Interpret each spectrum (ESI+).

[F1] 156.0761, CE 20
strong (>30%): 98.975 110.072 [C5H8N3+ (CH2O2 lost)]
medium (5-30%): 83.060 [C4H7N2+ (C2H3NO2 lost)]
-> Tentatively histidine, NC(Cc1c[nH]cn1)C(=O)O (C6H9N3O2, [M+H]+). Class: Carboxylic acids and derivatives. Observed at 15.4 min.
Structure candidates for C6H9N3O2 [M+H]+, most likely first: 69% histidine, NC(Cc1c[nH]cn1)C(=O)O; 31% none of these

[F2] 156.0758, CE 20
strong (>30%): 110.071 [C5H8N3+ (CH2O2 lost)]
medium (5-30%): 83.061 [C4H7N2+ (C2H3NO2 lost)]
-> Tentatively histidine, NC(Cc1c[nH]cn1)C(=O)O (C6H9N3O2, [M+H]+). Class: Carboxylic acids and derivatives. Observed at 15.4 min.
Structure candidates for C6H9N3O2 [M+H]+, most likely first: 69% histidine, NC(Cc1c[nH]cn1)C(=O)O; 31% none of these

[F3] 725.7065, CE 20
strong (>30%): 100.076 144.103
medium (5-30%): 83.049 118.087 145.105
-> Formula candidates: C45H94N2O2P+ (89% of fragment height). Low-mass fragments fit 118.087 C5H12NO2+. Observed at 15.7 min.

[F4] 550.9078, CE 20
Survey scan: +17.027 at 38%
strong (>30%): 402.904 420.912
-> Reads as inorganic or metal-containing ion. Observed at 15.7 min.

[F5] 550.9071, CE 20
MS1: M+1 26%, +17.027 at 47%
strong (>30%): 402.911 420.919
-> Reads as inorganic or metal-containing ion. A better scan would help confirm this. Observed at 15.7 min.

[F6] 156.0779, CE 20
strong (>30%): 98.975 110.072 [C5H8N3+ histidine immonium]
-> [M+H]+ of C6H9N3O2, probably histidine, NC(Cc1c[nH]cn1)C(=O)O. Class: Carboxylic acids and derivatives. A better scan would help confirm this. Observed at 15.8 min.
Structure candidates for C6H9N3O2 [M+H]+, most likely first: 89% histidine, NC(Cc1c[nH]cn1)C(=O)O; 11% none of these

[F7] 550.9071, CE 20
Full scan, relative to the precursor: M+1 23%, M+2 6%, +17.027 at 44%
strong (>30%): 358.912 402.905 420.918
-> Reads as inorganic or metal-containing ion. Observed at 15.8 min.

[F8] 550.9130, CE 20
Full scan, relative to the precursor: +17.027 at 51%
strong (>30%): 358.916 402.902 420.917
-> Reads as inorganic or metal-containing ion. Observed at 15.8 min.

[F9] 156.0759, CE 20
strong (>30%): 98.976 110.072 [C5H8N3+ (CH2O2 lost)]
-> Tentatively histidine, NC(Cc1c[nH]cn1)C(=O)O (C6H9N3O2, [M+H]+). Class: Carboxylic acids and derivatives. Observed at 15.9 min.
Structure candidates for C6H9N3O2 [M+H]+, most likely first: 68% histidine, NC(Cc1c[nH]cn1)C(=O)O; 32% none of these

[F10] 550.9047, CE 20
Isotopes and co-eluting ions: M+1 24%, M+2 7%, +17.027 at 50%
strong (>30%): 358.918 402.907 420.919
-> Reads as inorganic or metal-containing ion. A better scan would help confirm this. Observed at 15.9 min.

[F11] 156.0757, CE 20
strong (>30%): 98.975 110.072 [C5H8N3+ (CH2O2 lost)]
-> Tentatively histidine, NC(Cc1c[nH]cn1)C(=O)O (C6H9N3O2, [M+H]+). Class: Carboxylic acids and derivatives. Observed at 16.0 min.
Structure candidates for C6H9N3O2 [M+H]+, most likely first: 68% histidine, NC(Cc1c[nH]cn1)C(=O)O; 32% none of these

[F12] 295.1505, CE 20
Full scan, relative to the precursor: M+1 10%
strong (>30%): 70.065 [C4H8N+] 116.072 [C5H10NO2+ (C6H13NO5 lost)] 130.087 [C6H12NO2+ (C5H11NO5 lost)] 147.113 [C6H15N2O2+ (C5H8O5 lost)] 295.151 [C11H23N2O7+ (precursor)]
medium (5-30%): 84.081 [C5H10N+] 259.128 [C11H19N2O5+ (2 H2O lost)] 277.142 [C11H21N2O6+ (H2O lost)]
-> C11H23N2O7+; most likely C11H22N2O7 as [M+H]+. No structure assigned. A better scan would help confirm this. Observed at 16.0 min.

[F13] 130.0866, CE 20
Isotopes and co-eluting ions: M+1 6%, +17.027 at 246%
strong (>30%): 84.081 [C5H10N+ (CH2O2 lost)]
medium (5-30%): 85.084 130.087 [C6H12NO2+ (precursor)]
-> C6H12NO2+; most likely C6H11NO2 as [M+H]+. No structure assigned. Class: Carboxylic acids and derivatives. Observed at 16.1 min.
Structure candidates for C6H11NO2 [M+H]+, most likely first: 18% Pipecolic acid, O=C(O)C1CCCCN1; 8% cycloleucine, NC1(C(=O)O)CCCC1; 74% none of these

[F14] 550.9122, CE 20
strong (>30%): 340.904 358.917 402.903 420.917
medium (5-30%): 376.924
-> Reads as inorganic or metal-containing ion. Observed at 16.1 min.

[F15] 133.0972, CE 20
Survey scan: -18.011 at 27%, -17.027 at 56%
strong (>30%): 70.066 [C4H8N+ (CH5NO2 lost)] 85.084
-> Ion formula C5H13N2O2+; adduct and structure open. Observed at 16.3 min.
Structure candidates, most likely first: 8% Proline, O=C(O)C1CCCN1 as [M+NH4]+; 7% Ornithine, NCCCC(N)C(=O)O as [M+H]+; 85% none of these

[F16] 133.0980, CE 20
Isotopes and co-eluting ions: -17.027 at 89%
strong (>30%): 70.065 [C4H8N+ (CH5NO2 lost)]
medium (5-30%): 116.072 [C5H10NO2+ (NH3 lost)]
-> Tentatively Ornithine, NCCCC(N)C(=O)O (C5H12N2O2, [M+H]+). Class: Carboxylic acids and derivatives. Observed at 16.3 min.
Structure candidates for C5H12N2O2 [M+H]+, most likely first: 67% Ornithine, NCCCC(N)C(=O)O; 33% none of these

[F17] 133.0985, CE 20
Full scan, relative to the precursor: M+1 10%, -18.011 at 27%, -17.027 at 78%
strong (>30%): 70.065 [C4H8N+ (CH5NO2 lost)]
medium (5-30%): 116.071 [C5H10NO2+ (NH3 lost)]
-> Tentatively Ornithine, NCCCC(N)C(=O)O (C5H12N2O2, [M+H]+). Class: Carboxylic acids and derivatives. Observed at 16.3 min.
Structure candidates for C5H12N2O2 [M+H]+, most likely first: 67% Ornithine, NCCCC(N)C(=O)O; 33% none of these

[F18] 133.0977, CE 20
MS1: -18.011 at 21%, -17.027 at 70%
strong (>30%): 70.065 [C4H8N+ (CH5NO2 lost)]
medium (5-30%): 116.071 [C5H10NO2+ (NH3 lost)]
-> Tentatively Ornithine, NCCCC(N)C(=O)O (C5H12N2O2, [M+H]+). Class: Carboxylic acids and derivatives. Observed at 16.4 min.
Structure candidates for C5H12N2O2 [M+H]+, most likely first: 67% Ornithine, NCCCC(N)C(=O)O; 33% none of these

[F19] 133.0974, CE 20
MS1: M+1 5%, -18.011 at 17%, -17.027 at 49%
strong (>30%): 70.065 [C4H8N+ (CH5NO2 lost)]
medium (5-30%): 116.071 [C5H10NO2+ (NH3 lost)]
-> Tentatively Ornithine, NCCCC(N)C(=O)O (C5H12N2O2, [M+H]+). Class: Carboxylic acids and derivatives. Observed at 16.4 min.
Structure candidates for C5H12N2O2 [M+H]+, most likely first: 67% Ornithine, NCCCC(N)C(=O)O; 33% none of these

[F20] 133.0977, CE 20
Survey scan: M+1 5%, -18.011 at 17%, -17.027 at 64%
strong (>30%): 70.065 [C4H8N+ (CH5NO2 lost)]
medium (5-30%): 116.071 [C5H10NO2+ (NH3 lost)]
-> Tentatively Ornithine, NCCCC(N)C(=O)O (C5H12N2O2, [M+H]+). Class: Carboxylic acids and derivatives. Observed at 16.4 min.
Structure candidates for C5H12N2O2 [M+H]+, most likely first: 67% Ornithine, NCCCC(N)C(=O)O; 33% none of these

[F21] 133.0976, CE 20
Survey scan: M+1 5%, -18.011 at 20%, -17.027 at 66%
strong (>30%): 70.065 [C4H8N+ (CH5NO2 lost)]
medium (5-30%): 71.068 116.071 [C5H10NO2+ (NH3 lost)]
-> Tentatively Ornithine, NCCCC(N)C(=O)O (C5H12N2O2, [M+H]+). Class: Carboxylic acids and derivatives. Observed at 16.4 min.
Structure candidates for C5H12N2O2 [M+H]+, most likely first: 67% Ornithine, NCCCC(N)C(=O)O; 33% none of these

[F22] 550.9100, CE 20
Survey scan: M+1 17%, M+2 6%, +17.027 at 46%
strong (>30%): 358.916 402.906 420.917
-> Reads as inorganic or metal-containing ion. Observed at 16.5 min.

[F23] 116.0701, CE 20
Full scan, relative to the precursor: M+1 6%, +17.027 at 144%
strong (>30%): 70.065 [C4H8N+ (CH2O2 lost)]
medium (5-30%): 116.071 [C5H10NO2+ (precursor)]
weak (<5%): 71.068
-> Tentatively Proline, O=C(O)C1CCCN1 (C5H9NO2, [M+H]+). Class: Carboxylic acids and derivatives. Observed at 16.5 min.
Structure candidates for C5H9NO2 [M+H]+, most likely first: 62% Proline, O=C(O)C1CCCN1; 38% none of these

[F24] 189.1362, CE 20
strong (>30%): 84.081 [C5H10N+ (C2H7N3O2 lost)] 144.115
-> Ion formula C7H17N4O2+; adduct and structure open. Class: Carboxylic acids and derivatives. Observed at 16.5 min.

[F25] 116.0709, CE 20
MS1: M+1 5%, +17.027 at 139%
strong (>30%): 70.065 [C4H8N+ (CH2O2 lost)]
medium (5-30%): 71.068 116.071 [C5H10NO2+ (precursor)]
-> Tentatively Proline, O=C(O)C1CCCN1 (C5H9NO2, [M+H]+). Class: Carboxylic acids and derivatives. Observed at 16.5 min.
Structure candidates for C5H9NO2 [M+H]+, most likely first: 62% Proline, O=C(O)C1CCCN1; 38% none of these

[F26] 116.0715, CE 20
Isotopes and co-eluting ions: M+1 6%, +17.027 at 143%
strong (>30%): 70.065 [C4H8N+ (CH2O2 lost)]
medium (5-30%): 116.071 [C5H10NO2+ (precursor)]
weak (<5%): 71.069
-> Tentatively Proline, O=C(O)C1CCCN1 (C5H9NO2, [M+H]+). Class: Carboxylic acids and derivatives. Observed at 16.5 min.
Structure candidates for C5H9NO2 [M+H]+, most likely first: 62% Proline, O=C(O)C1CCCN1; 38% none of these

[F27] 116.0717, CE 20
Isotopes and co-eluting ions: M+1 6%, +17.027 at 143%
strong (>30%): 70.065 [C4H8N+ (CH2O2 lost)]
medium (5-30%): 116.071 [C5H10NO2+ (precursor)]
weak (<5%): 71.069
-> Tentatively Proline, O=C(O)C1CCCN1 (C5H9NO2, [M+H]+). Class: Carboxylic acids and derivatives. Observed at 16.6 min.
Structure candidates for C5H9NO2 [M+H]+, most likely first: 62% Proline, O=C(O)C1CCCN1; 38% none of these

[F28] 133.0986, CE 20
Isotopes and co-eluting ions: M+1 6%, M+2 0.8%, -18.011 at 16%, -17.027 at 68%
strong (>30%): 70.065 [C4H8N+ (CH5NO2 lost)]
medium (5-30%): 116.071 [C5H10NO2+ (NH3 lost)]
weak (<5%): 71.069
-> Tentatively Ornithine, NCCCC(N)C(=O)O (C5H12N2O2, [M+H]+). Class: Carboxylic acids and derivatives. Observed at 16.6 min.
Structure candidates for C5H12N2O2 [M+H]+, most likely first: 67% Ornithine, NCCCC(N)C(=O)O; 33% none of these

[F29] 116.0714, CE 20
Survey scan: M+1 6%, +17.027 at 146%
strong (>30%): 70.065 [C4H8N+ (CH2O2 lost)]
medium (5-30%): 71.069 116.071 [C5H10NO2+ (precursor)]
-> Tentatively Proline, O=C(O)C1CCCN1 (C5H9NO2, [M+H]+). Class: Carboxylic acids and derivatives. Observed at 16.6 min.
Structure candidates for C5H9NO2 [M+H]+, most likely first: 62% Proline, O=C(O)C1CCCN1; 38% none of these

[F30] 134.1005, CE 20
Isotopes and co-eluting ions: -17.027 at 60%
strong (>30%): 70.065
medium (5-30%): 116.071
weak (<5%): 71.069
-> [M+H]+ of C5H12N2O2, probably Ornithine, NCCCC(N)C(=O)O. Class: Carboxylic acids and derivatives. The selected precursor is its M+1 isotope peak. Observed at 16.6 min.

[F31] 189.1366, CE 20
strong (>30%): 84.081 [C5H10N+ (C2H7N3O2 lost)] 144.113 [C6H14N3O+ (CH3NO lost)] 189.135 [C7H17N4O2+ (precursor)]
-> Ion formula C7H17N4O2+; adduct and structure open. A better scan would help confirm this. Observed at 16.6 min.

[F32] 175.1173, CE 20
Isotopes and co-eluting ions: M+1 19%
strong (>30%): 70.065 [C4H8N+ (C2H7N3O2 lost)]
medium (5-30%): 116.071 [C5H10NO2+ (CH5N3 lost)]
-> [M+H]+ of C6H14N4O2; a weak lead is Arginine, NC(N)=NCCCC(N)C(=O)O or something close to it. Class: Carboxylic acids and derivatives. Observed at 16.8 min.
Structure candidates for C6H14N4O2 [M+H]+, most likely first: 49% Arginine, NC(N)=NCCCC(N)C(=O)O; 51% none of these

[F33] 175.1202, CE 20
strong (>30%): 70.065 [C4H8N+ (C2H7N3O2 lost)]
medium (5-30%): 116.071 [C5H10NO2+ (*CCCC(N)C(=O)O)] 175.121 [C6H15N4O2+ (precursor)]
-> [M+H]+ of C6H14N4O2, probably Arginine, NC(N)=NCCCC(N)C(=O)O. Class: Carboxylic acids and derivatives. Observed at 16.8 min.
Structure candidates for C6H14N4O2 [M+H]+, most likely first: 78% Arginine, NC(N)=NCCCC(N)C(=O)O; 22% none of these

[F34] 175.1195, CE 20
strong (>30%): 70.065 [C4H8N+ (C2H7N3O2 lost)]
medium (5-30%): 116.072 [C5H10NO2+ (*CCCC(N)C(=O)O)] 175.120 [C6H15N4O2+ (precursor)]
-> [M+H]+ of C6H14N4O2, probably Arginine, NC(N)=NCCCC(N)C(=O)O. Class: Carboxylic acids and derivatives. Observed at 16.8 min.
Structure candidates for C6H14N4O2 [M+H]+, most likely first: 78% Arginine, NC(N)=NCCCC(N)C(=O)O; 22% none of these

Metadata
Organism or sample type: Homo sapiens
Mass spectrometer: Bruker Impact II QqTOF
Study design: Serum metabolomics of adults with NAFLD-related cirrhosis, grouped as compensated or decompensated at baseline. The study asks whether serum metabolic signatures support gut microbial signatures of hepatic decompensation.
This injection: clinical group: decompensated NAFLD-related cirrhosis; method: HILIC; SeQuant ZIC-pHILIC Column; Bruker Impact II QqTOF; material: serum; chromatography: HILIC; SeQuant ZIC-pHILIC Column
Data set: Cirrhosis-related metabolomics study
